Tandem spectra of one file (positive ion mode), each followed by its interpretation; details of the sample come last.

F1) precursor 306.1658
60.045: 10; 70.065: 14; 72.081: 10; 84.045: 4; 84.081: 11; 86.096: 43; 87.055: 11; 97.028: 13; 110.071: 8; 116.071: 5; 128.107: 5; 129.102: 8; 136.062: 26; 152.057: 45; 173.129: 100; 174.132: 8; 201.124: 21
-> Ion C12H24N3O6+, likely [M+H]+ of C12H23N3O6; structure open. Likely class: Polypeptides. Confidence 0.92. It comes off at 0.4 min.
Chance of each structure for C12H23N3O6 [M+H]+: Ser-Leu-Ser, CC(C)CC(NC(=O)C(N)CO)C(=O)NC(CO)C(=O)O, p=0.16; Ser-Ile-Ser, CCC(C)C(NC(=O)C(N)CO)C(=O)NC(CO)C(=O)O, p=0.04; none of these, p=0.80
Peaks: m/z 60.045 C2H6NO+; m/z 70.065 C4H8N+; m/z 72.081 C4H10N+; m/z 84.045 C4H6NO+; m/z 84.081 C5H10N+; m/z 86.096 C5H12N+; m/z 87.055 C3H7N2O+; m/z 97.028 C5H5O2+; m/z 110.071 C5H8N3+; m/z 116.071 C5H10NO2+; m/z 128.107 C7H14NO+; m/z 129.102 C6H13N2O+; m/z 173.129 C8H17N2O2+; m/z 201.124 C9H17N2O3+

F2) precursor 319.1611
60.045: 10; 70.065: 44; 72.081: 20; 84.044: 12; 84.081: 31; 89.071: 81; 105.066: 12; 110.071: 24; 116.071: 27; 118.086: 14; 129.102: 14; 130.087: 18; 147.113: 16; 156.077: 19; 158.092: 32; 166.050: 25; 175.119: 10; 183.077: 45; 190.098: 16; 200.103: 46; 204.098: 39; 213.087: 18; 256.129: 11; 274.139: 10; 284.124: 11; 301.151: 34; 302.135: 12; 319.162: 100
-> Tentatively Ala-Gln-Thr, CC(N)C(=O)NC(CCC(N)=O)C(=O)NC(C(=O)O)C(C)O or a related isomer (C12H22N4O6, [M+H]+). Confidence 0.51. It comes off at 0.3 min.
Chance of each structure for C12H22N4O6 [M+H]+: Ala-Gln-Thr, CC(N)C(=O)NC(CCC(N)=O)C(=O)NC(C(=O)O)C(C)O, p=0.35; none of these, p=0.65
Peaks: m/z 60.045 C2H6NO+; m/z 70.065 C4H8N+; m/z 72.081 C4H10N+; m/z 84.044 C4H6NO+; m/z 84.081 C5H10N+; m/z 89.071 C3H9N2O+; m/z 105.066 C3H9N2O2+; m/z 110.071 C5H8N3+; m/z 116.071 C5H10NO2+; m/z 118.086 C5H12NO2+; m/z 129.102 C6H13N2O+; m/z 130.087 C6H12NO2+; m/z 147.113 C6H15N2O2+; m/z 156.077 C6H10N3O2+; m/z 158.092 C6H12N3O2+; m/z 166.050 C8H8NO3+; m/z 175.119 C6H15N4O2+; m/z 183.077 C8H11N2O3+; m/z 190.098 C10H12N3O+; m/z 200.103 C8H14N3O3+; m/z 204.098 C7H14N3O4+; m/z 213.087 C9H13N2O4+; m/z 256.129 C11H18N3O4+; m/z 274.139 C11H20N3O5+; m/z 284.124 C12H18N3O5+; m/z 301.151 C12H21N4O5+; m/z 302.135 C12H20N3O6+; m/z 319.162 C12H23N4O6+ precursor

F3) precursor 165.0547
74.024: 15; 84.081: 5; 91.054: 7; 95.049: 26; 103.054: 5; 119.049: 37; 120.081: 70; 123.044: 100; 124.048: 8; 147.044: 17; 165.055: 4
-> Losses from the precursor: H2O to 147.044, C2H2O to 123.044, CH2O2 to 119.049. Low-mass fragments fit 123.044 C7H7O2+, 95.049 C6H7O+, 91.054 C7H7+. No confident formula. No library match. It comes off at 0.4 min.

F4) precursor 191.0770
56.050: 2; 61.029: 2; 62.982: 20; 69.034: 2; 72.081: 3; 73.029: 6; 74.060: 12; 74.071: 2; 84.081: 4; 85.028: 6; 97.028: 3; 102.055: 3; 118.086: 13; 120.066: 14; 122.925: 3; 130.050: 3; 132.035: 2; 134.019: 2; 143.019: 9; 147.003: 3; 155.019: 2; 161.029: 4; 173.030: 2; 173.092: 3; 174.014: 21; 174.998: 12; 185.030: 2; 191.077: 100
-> Low-mass fragments fit 120.066 C4H10NO3+, 118.086 C5H12NO2+, 74.071 C2H8N3+. No confident formula. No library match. It comes off at 0.2 min.

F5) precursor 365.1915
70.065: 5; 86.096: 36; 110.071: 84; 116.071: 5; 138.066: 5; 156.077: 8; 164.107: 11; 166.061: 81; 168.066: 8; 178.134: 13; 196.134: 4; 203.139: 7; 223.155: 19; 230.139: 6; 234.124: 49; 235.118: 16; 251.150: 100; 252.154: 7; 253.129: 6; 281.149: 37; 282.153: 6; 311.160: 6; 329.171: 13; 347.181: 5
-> Losses from the precursor: 2 H2O to 329.171. Low-mass fragments fit 164.107 C10H14NO+, 156.077 C6H10N3O2+, 110.071 C5H8N3+, 86.096 C5H12N+. No confident formula. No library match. It comes off at 0.4 min.

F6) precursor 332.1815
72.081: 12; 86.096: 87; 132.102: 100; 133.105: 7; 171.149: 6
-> Tentatively Ala-Glu-Ile, CCC(C)C(NC(=O)C(CCC(=O)O)NC(=O)C(C)N)C(=O)O or a related isomer (C14H25N3O6, [M+H]+). Confidence 0.50. It comes off at 0.4 min.
Chance of each structure for C14H25N3O6 [M+H]+: Glu-Ala-Ile, CCC(C)C(NC(=O)C(C)NC(=O)C(N)CCC(=O)O)C(=O)O, p=0.06; Ala-Glu-Ile, CCC(C)C(NC(=O)C(CCC(=O)O)NC(=O)C(C)N)C(=O)O, p=0.05; none of these, p=0.89
Peaks: m/z 72.081 C4H10N+; m/z 86.096 C5H12N+; m/z 132.102 C6H14NO2+; m/z 171.149 C9H19N2O+

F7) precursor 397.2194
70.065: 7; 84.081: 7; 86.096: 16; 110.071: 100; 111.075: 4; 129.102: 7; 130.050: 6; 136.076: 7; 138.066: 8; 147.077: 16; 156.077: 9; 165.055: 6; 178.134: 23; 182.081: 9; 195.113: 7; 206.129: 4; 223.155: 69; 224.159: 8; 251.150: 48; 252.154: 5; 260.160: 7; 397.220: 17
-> Tentatively CC(C)CC(NC(=O)C(N)Cc1cnc[nH]1)C(=O)NC(CCC(N)=O)C(=O)O or a related isomer (C17H28N6O5, [M+H]+). Confidence 0.50. It comes off at 0.3 min.
Peaks: m/z 70.065 C4H8N+; m/z 84.081 C5H10N+; m/z 86.096 C5H12N+; m/z 110.071 C5H8N3+; m/z 129.102 C6H13N2O+; m/z 130.050 C5H8NO3+; m/z 136.076 C8H10NO+; m/z 138.066 C6H8N3O+; m/z 147.077 C5H11N2O3+; m/z 156.077 C6H10N3O2+; m/z 165.055 C9H9O3+; m/z 178.134 C10H16N3+; m/z 182.081 C9H12NO3+; m/z 195.113 C10H15N2O2+; m/z 206.129 C11H16N3O+; m/z 223.155 C11H19N4O+; m/z 251.150 C12H19N4O2+; m/z 260.160 C11H22N3O4+; m/z 397.220 C17H29N6O5+ precursor

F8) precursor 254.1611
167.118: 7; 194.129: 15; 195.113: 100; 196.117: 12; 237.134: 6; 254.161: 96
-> Tentatively Verpacamide A, NC(N)=NCCCC1NC(=O)C2CCCN2C1=O or a related isomer (C11H19N5O2, [M+H]+). Likely class: Carboxylic acids and derivatives. Confidence 0.60. It comes off at 0.4 min.
Chance of each structure for C11H19N5O2 [M+H]+: Verpacamide A, NC(N)=NCCCC1NC(=O)C2CCCN2C1=O, p=0.60; none of these, p=0.40
Peaks: m/z 167.118 C9H15N2O+; m/z 194.129 C10H16N3O+; m/z 195.113 C10H15N2O2+; m/z 237.134 C11H17N4O2+; m/z 254.161 C11H20N5O2+ precursor

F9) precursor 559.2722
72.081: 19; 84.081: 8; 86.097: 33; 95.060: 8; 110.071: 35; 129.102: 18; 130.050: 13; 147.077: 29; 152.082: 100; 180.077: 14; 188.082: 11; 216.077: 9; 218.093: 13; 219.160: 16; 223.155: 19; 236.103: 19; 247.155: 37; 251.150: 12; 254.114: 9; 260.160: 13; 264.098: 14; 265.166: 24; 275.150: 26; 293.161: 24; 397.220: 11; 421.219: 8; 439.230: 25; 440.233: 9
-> Ion C23H39N6O10+, likely [M+H]+ of C23H38N6O10; structure open. Confidence 0.78. It comes off at 0.4 min.
Peaks: m/z 72.081 C4H10N+; m/z 84.081 C5H10N+; m/z 86.097 C5H12N+; m/z 95.060 C5H7N2+; m/z 110.071 C5H8N3+; m/z 129.102 C6H13N2O+; m/z 130.050 C5H8NO3+; m/z 147.077 C5H11N2O3+; m/z 152.082 C7H10N3O+; m/z 180.077 C8H10N3O2+; m/z 188.082 C10H10N3O+; m/z 216.077 C11H10N3O2+; m/z 218.093 C11H12N3O2+; m/z 219.160 C12H19N4+; m/z 223.155 C11H19N4O+; m/z 236.103 C11H14N3O3+; m/z 247.155 C13H19N4O+; m/z 251.150 C12H19N4O2+; m/z 254.114 C11H16N3O4+; m/z 260.160 C11H22N3O4+; m/z 264.098 C12H14N3O4+; m/z 265.166 C13H21N4O2+; m/z 397.220 C17H29N6O5+

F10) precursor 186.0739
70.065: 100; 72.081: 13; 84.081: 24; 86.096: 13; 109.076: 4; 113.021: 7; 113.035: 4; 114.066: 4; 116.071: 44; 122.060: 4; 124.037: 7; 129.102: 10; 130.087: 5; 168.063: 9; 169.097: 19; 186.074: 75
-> Low-mass fragments fit 116.071 C5H10NO2+, 86.096 C5H12N+, 84.081 C5H10N+, 72.081 C4H10N+, 70.065 C4H8N+. Ranked ion formulas (unconfirmed): C6H13NNaO4+ 0.11. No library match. It comes off at 0.2 min.

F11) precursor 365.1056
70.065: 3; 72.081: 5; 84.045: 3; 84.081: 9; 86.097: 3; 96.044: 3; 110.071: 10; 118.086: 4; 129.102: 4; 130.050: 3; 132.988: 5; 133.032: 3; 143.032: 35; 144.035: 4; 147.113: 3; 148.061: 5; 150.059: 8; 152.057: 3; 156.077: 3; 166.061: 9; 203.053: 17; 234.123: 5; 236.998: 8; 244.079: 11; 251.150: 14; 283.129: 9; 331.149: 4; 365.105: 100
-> Losses from the precursor: C6H10O5 to 203.053. Low-mass fragments fit 156.077 C6H10N3O2+, 148.061 C5H10NO4+, 147.113 C6H15N2O2+, 130.050 C5H8NO3+, 129.102 C6H13N2O+, 118.086 C5H12NO2+, 110.071 C5H8N3+, 96.044 C5H6NO+, 86.097 C5H12N+, 84.081 C5H10N+, 84.045 C4H6NO+, 72.081 C4H10N+, 70.065 C4H8N+. No confident formula. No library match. It comes off at 0.3 min.

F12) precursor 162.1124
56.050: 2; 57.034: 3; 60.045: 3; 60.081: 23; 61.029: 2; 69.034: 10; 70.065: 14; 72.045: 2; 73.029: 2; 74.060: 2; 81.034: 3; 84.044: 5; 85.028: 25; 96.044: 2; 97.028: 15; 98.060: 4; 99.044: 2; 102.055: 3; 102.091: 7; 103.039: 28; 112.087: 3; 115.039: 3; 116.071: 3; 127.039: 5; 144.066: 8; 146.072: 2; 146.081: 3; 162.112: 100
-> Ion formula C7H16NO3+; adduct and structure open. This scan alone may not settle the call. Confidence 0.98. It comes off at 0.3 min.
Peaks: m/z 56.050 C3H6N+; m/z 57.034 C3H5O+; m/z 60.045 C2H6NO+; m/z 60.081 C3H10N+; m/z 61.029 C2H5O2+; m/z 69.034 C4H5O+; m/z 70.065 C4H8N+; m/z 72.045 C3H6NO+; m/z 73.029 C3H5O2+; m/z 74.060 C3H8NO+; m/z 81.034 C5H5O+; m/z 84.044 C4H6NO+; m/z 85.028 C4H5O2+; m/z 96.044 C5H6NO+; m/z 98.060 C5H8NO+; m/z 99.044 C5H7O2+; m/z 102.055 C4H8NO2+; m/z 102.091 C5H12NO+; m/z 103.039 C4H7O3+; m/z 116.071 C5H10NO2+; m/z 146.081 C6H12NO3+; m/z 162.112 C7H16NO3+ precursor

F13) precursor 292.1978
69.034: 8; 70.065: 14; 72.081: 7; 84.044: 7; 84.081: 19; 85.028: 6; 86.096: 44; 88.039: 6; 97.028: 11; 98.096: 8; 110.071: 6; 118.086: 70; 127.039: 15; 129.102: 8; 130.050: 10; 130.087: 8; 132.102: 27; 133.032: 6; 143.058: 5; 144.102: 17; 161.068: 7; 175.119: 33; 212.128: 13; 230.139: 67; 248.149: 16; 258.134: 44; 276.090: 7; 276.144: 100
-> Ion formula probably C11H26N5O4+. This ion alone may not settle the call. Confidence 0.70. It comes off at 0.3 min.
Peaks: m/z 69.034 C4H5O+; m/z 70.065 C4H8N+; m/z 72.081 C4H10N+; m/z 84.044 C4H6NO+; m/z 84.081 C5H10N+; m/z 85.028 C4H5O2+; m/z 86.096 C5H12N+; m/z 88.039 C3H6NO2+; m/z 97.028 C5H5O2+; m/z 98.096 C6H12N+; m/z 110.071 C5H8N3+; m/z 118.086 C5H12NO2+; m/z 127.039 C6H7O3+; m/z 129.102 C6H13N2O+; m/z 130.050 C5H8NO3+; m/z 130.087 C6H12NO2+; m/z 132.102 C6H14NO2+; m/z 144.102 C7H14NO2+; m/z 175.119 C6H15N4O2+

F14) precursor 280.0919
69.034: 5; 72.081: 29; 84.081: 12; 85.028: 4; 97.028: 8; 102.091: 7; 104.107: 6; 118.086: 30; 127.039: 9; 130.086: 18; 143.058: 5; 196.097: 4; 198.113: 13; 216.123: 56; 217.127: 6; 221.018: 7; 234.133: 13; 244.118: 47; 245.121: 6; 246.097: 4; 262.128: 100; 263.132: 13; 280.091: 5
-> Ion formula C8H20NNaO6P+; adduct and structure open. This scan alone may not settle the call. Some main peaks are unassigned, so the spectrum may be mixed. It comes off at 0.3 min.

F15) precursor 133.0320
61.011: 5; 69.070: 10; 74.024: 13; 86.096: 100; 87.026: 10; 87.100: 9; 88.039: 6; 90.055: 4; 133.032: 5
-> Losses from the precursor: CH2O2 to 87.026. Low-mass fragments fit 69.070 C5H9+. No confident formula. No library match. It comes off at 0.3 min.

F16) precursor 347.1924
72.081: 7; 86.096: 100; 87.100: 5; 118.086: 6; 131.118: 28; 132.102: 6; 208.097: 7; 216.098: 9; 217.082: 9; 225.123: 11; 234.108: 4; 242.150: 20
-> Tentatively Ile-Gln-Ser, CCC(C)C(N)C(=O)NC(CCC(N)=O)C(=O)NC(CO)C(=O)O or a related isomer (C14H26N4O6, [M+H]+). Likely class: Polypeptides. Confidence 0.51. It comes off at 0.4 min.
Chance of each structure for C14H26N4O6 [M+H]+: Ile-Gln-Ser, CCC(C)C(N)C(=O)NC(CCC(N)=O)C(=O)NC(CO)C(=O)O, p=0.20; Leu-Gln-Ser, CC(C)CC(N)C(=O)NC(CCC(N)=O)C(=O)NC(CO)C(=O)O, p=0.12; none of these, p=0.68
Peaks: m/z 72.081 C4H10N+; m/z 86.096 C5H12N+; m/z 118.086 C5H12NO2+; m/z 131.118 C6H15N2O+; m/z 132.102 C6H14NO2+; m/z 208.097 C11H14NO3+; m/z 216.098 C8H14N3O4+; m/z 217.082 C8H13N2O5+; m/z 225.123 C11H17N2O3+; m/z 234.108 C8H16N3O5+; m/z 242.150 C11H20N3O3+

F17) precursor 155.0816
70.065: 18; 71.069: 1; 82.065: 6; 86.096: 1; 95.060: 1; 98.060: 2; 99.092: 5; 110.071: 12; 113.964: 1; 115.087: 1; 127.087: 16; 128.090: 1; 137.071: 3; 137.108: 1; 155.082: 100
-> Likely Cyclo-prolylglycine, O=C1NCC(=O)N2CCCC12 or a close isomer (C7H10N2O2, [M+H]+). Likely class: Carboxylic acids and derivatives. Confidence 0.86. It comes off at 0.4 min.
Chance of each structure for C7H10N2O2 [M+H]+: Cyclo-prolylglycine, O=C1NCC(=O)N2CCCC12, p=0.86; none of these, p=0.14
Peaks: m/z 70.065 C4H8N+; m/z 82.065 C5H8N+; m/z 95.060 C5H7N2+; m/z 98.060 C5H8NO+; m/z 99.092 C5H11N2+; m/z 127.087 C6H11N2O+; m/z 137.071 C7H9N2O+; m/z 155.082 C7H11N2O2+ precursor

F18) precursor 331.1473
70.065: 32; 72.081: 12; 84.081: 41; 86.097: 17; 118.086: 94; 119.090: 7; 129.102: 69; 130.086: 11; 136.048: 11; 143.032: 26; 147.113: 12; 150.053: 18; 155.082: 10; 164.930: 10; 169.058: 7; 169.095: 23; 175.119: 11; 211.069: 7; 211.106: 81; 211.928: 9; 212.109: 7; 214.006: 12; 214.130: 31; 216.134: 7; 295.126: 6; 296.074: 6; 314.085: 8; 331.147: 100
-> Ion C12H24N2NaO7+, likely [M+Na]+ of C12H24N2O7; structure open. Confidence 0.77. It comes off at 0.2 min.
Peaks: m/z 70.065 C4H8N+; m/z 72.081 C4H10N+; m/z 84.081 C5H10N+; m/z 86.097 C5H12N+; m/z 118.086 C5H12NO2+; m/z 129.102 C6H13N2O+; m/z 130.086 C6H12NO2+; m/z 143.032 C4H8NaO4+; m/z 147.113 C6H15N2O2+; m/z 150.053 C6H9NNaO2+; m/z 155.082 C7H11N2O2+; m/z 169.058 C5H10N2NaO3+; m/z 169.095 C6H14N2NaO2+; m/z 211.069 C7H12N2NaO4+; m/z 211.106 C8H16N2NaO3+; m/z 331.147 C12H24N2NaO7+ precursor

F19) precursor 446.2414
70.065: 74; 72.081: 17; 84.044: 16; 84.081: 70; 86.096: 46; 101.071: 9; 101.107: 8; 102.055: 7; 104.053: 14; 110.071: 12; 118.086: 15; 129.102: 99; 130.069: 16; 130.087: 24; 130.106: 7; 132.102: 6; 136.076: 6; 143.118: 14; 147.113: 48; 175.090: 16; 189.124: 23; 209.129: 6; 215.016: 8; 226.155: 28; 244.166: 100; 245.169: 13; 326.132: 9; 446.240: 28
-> Ion C19H36N5O5S+, likely [M+H]+ of C19H35N5O5S; structure open. Confidence 0.80. It comes off at 0.3 min.
Chance of each structure for C19H35N5O5S [M+H]+: CSCCC(N)C(=O)NC(C)C(=O)N1CCCC1C(=O)NC(CCCCN)C(=O)O (in silico), p=0.07; CSCCC(NC(=O)C(C)N)C(=O)N1CCCC1C(=O)NC(CCCCN)C(=O)O (in silico), p=0.03; none of these, p=0.90
Peaks: m/z 70.065 C4H8N+; m/z 72.081 C4H10N+; m/z 84.044 C4H6NO+; m/z 84.081 C5H10N+; m/z 86.096 C5H12N+; m/z 101.071 C4H9N2O+; m/z 101.107 C5H13N2+; m/z 102.055 C4H8NO2+; m/z 104.053 C4H10NS+; m/z 110.071 C5H8N3+; m/z 118.086 C5H12NO2+; m/z 129.102 C6H13N2O+; m/z 130.069 C6H12NS+; m/z 130.087 C6H12NO2+; m/z 132.102 C6H14NO2+; m/z 136.076 C8H10NO+; m/z 143.118 C7H15N2O+; m/z 147.113 C6H15N2O2+; m/z 175.090 C7H15N2OS+; m/z 189.124 C8H17N2O3+; m/z 209.129 C11H17N2O2+; m/z 215.016 C12H7O2S+; m/z 226.155 C11H20N3O2+; m/z 244.166 C11H22N3O3+; m/z 446.240 C19H36N5O5S+ precursor

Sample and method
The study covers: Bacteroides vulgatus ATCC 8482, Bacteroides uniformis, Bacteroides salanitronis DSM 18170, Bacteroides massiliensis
Acquired on: Q Exactive
Preparation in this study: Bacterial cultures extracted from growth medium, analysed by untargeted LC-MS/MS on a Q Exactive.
Strain: Lactobacillus johnsonii
Dataset: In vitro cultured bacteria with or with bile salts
Keywords: Bile acids, Mono-culture
Repository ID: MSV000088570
